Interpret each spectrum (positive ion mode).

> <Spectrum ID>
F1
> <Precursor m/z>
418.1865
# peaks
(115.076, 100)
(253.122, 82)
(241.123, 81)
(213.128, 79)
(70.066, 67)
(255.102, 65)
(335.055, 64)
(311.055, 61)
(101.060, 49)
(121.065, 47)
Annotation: Best ion formula, uncertain: C22H28NO7+. tR 6.8 min.
Peak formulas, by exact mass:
- 70.066 C4H8N+
- 101.060 C5H9O2+
- 115.076 C6H11O2+
- 121.065 C8H9O+
- 213.128 C15H17O+
- 241.123 C16H17O2+
- 253.122 C17H17O2+
- 255.102 C16H15O3+

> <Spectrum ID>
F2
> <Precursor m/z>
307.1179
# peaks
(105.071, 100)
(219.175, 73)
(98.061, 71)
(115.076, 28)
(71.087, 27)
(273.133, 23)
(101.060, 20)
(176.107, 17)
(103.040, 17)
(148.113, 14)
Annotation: Small ions: 148.113 C10H14N+, 115.076 C6H11O2+, 105.071 C8H9+, 103.040 C4H7O3+, 101.060 C5H9O2+, 98.061 C5H8NO+. tR 6.8 min.

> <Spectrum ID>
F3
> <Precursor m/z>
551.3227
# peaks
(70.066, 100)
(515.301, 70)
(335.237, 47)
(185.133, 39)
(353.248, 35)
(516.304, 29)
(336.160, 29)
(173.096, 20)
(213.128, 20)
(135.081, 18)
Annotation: Small ions: 135.081 C9H11O+. tR 6.6 min.

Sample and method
Organism or sample type: Fusarium fujikuroi
Mass spectrometer: Q Exactive
Study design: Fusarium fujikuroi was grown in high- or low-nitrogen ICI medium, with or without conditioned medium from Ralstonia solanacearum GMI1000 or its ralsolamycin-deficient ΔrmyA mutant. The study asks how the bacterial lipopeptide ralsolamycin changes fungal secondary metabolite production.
Medium: low-nitrogen ICI medium (6 mM NH4NO3)
Treatment: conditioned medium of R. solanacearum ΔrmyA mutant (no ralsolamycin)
Material: culture extract
Study: Fusarium
Keywords: Co-Culture 10% ICI 100% ICI
